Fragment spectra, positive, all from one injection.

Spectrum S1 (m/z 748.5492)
major: [184.074 [C5H15NO4P+]]
minor: [563.507, 59.050 [C3H7O+], 255.049, 361.703]
Call: Likely the lipid PS O-34:1 (C40H78NO9P, [M+H]+). Confidence 0.72.

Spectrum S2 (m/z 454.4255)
major: [184.133 [C10H18NO2+], 166.123 [C10H16NO+], 436.414 [C28H54NO2+ loss of H2O]]
moderate: [270.316 [C18H40N+ loss of C10H16O3], 71.086 [C5H11+]]
Call: [M+H]+ of C28H55NO3; a weak lead is 10-(octadecylamino)-10-oxodecanoic acid, CCCCCCCCCCCCCCCCCCNC(=O)CCCCCCCCC(=O)O or something close to it. Class: Fatty Acyls. Confidence 0.70.
Candidates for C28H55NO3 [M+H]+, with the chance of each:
- 10-(octadecylamino)-10-oxodecanoic acid, CCCCCCCCCCCCCCCCCCNC(=O)CCCCCCCCC(=O)O, p=70%
- none of these, p=30%

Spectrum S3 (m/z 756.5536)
major: [184.074 [C5H15NO4P+]]
Call: Likely formula C42H78NO8P ([M+H]+, ion C42H79NO8P+). Class: Glycerophospholipids. Confidence 0.88.

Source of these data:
Organism or sample type: Homo sapiens
MS platform: Thermo Q Exactive Orbitrap
Sample: material: prostate cancer cells; extract: butanol-methanol 1:1; strain: 22Rv1; genotype: wild type control; chromatography: Reversed phase; Acquity CSH C18 (100 x 2.1mm, 1.7um); condition: 22rv1_CTL
Project: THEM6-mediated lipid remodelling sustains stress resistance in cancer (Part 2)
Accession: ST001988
